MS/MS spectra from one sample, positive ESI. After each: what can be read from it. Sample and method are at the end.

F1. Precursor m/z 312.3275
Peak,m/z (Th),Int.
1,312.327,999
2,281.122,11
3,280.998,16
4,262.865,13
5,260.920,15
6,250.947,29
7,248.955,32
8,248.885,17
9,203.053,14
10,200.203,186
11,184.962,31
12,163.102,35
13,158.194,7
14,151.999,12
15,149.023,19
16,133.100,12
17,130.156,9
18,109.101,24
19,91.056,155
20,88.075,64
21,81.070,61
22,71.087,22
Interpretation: Best ion formula, uncertain: C20H42NO+. It comes off at 16.9 min.

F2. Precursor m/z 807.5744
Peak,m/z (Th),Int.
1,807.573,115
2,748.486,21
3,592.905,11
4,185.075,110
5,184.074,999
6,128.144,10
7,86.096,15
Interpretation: Likely the lipid PC 38:6 (C46H80NO8P, [M+H]+). The selected precursor is its M+1 isotope peak. Confidence 0.80. It comes off at 17.3 min.

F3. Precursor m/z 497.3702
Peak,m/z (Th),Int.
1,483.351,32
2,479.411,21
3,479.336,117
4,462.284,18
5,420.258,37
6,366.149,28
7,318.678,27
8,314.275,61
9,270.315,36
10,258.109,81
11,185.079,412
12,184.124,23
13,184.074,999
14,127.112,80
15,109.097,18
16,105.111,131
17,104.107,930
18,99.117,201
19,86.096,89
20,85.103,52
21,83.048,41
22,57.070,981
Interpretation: Not annotated. It comes off at 17.6 min.

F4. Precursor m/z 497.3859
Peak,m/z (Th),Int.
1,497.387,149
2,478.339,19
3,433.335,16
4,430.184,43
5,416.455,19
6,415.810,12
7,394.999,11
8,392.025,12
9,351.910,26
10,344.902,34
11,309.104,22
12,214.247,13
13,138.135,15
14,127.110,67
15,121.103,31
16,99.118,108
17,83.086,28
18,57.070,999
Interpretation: Candidate ion formulas, none certain: C29H53O6+ (32% of fragment height). It comes off at 18.0 min.

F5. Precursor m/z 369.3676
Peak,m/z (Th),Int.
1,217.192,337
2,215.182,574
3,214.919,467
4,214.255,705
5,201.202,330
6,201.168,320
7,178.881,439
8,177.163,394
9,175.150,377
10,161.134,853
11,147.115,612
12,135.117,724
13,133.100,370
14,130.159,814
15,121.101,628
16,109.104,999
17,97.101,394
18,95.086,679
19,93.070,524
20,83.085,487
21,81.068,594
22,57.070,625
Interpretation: No annotation. It comes off at 18.2 min.

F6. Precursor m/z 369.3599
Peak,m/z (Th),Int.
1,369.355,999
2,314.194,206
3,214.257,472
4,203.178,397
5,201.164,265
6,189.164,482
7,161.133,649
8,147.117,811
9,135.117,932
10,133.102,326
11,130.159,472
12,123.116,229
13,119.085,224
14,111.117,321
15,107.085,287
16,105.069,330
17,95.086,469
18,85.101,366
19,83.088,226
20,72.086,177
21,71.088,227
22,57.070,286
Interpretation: Candidate ion formulas, none certain: C21H45N4O+ (69% of fragment height). It comes off at 18.2 min.

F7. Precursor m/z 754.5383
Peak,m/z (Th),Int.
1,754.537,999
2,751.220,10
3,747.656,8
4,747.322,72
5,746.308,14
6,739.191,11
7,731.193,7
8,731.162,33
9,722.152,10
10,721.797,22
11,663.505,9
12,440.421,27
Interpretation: Best ion formula, uncertain: C40H78NNaO8P+. It comes off at 18.2 min.

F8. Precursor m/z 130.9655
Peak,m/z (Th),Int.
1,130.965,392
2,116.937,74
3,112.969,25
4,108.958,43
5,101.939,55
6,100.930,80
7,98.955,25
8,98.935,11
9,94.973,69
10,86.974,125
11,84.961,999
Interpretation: Precursor loses CO2 to 86.974, CH2O2 to 84.961. It comes off at 18.5 min.

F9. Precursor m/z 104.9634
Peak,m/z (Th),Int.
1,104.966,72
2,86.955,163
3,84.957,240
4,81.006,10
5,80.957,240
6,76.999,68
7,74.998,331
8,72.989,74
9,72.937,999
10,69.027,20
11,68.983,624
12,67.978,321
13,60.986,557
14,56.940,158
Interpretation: Likely inorganic or metal-containing ion. Confidence 0.65. It comes off at 18.7 min.

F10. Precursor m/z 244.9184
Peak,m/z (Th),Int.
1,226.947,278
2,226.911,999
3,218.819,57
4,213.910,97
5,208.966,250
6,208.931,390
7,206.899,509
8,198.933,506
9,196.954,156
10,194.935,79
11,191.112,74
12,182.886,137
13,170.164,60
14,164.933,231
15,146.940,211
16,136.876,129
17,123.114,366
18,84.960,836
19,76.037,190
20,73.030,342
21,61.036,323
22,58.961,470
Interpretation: Likely inorganic or metal-containing ion. Confidence 0.65. It comes off at 19.6 min.

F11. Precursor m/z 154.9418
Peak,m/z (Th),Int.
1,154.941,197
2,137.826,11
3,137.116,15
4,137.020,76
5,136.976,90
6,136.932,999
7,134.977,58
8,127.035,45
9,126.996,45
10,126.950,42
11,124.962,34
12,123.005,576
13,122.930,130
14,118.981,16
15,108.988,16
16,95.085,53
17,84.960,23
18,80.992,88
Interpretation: Precursor loses H2O to 136.932. It comes off at 23.1 min.

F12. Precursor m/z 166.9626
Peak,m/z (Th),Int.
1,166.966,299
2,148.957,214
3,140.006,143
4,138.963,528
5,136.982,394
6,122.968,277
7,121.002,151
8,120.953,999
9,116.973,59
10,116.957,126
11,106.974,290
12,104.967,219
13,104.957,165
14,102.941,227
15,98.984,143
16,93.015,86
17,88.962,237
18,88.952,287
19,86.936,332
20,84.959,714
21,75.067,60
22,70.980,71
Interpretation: Likely inorganic or metal-containing ion. Confidence 0.65. It comes off at 25.0 min.

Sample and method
Sample origin: Mus musculus
Instrument: 6545 Q-TOF LC/MS
Study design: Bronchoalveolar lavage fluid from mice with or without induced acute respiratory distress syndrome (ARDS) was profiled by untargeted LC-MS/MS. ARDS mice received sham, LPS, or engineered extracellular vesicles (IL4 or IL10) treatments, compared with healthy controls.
Material: bronchoalveolar lavage fluid
Extract: chloroform-methanol-water (1:3:1)
Treatment: no ARDS, untreated
Latitude and longitude as deposited: 40.00 N, 83.02 W
Health: healthy
Data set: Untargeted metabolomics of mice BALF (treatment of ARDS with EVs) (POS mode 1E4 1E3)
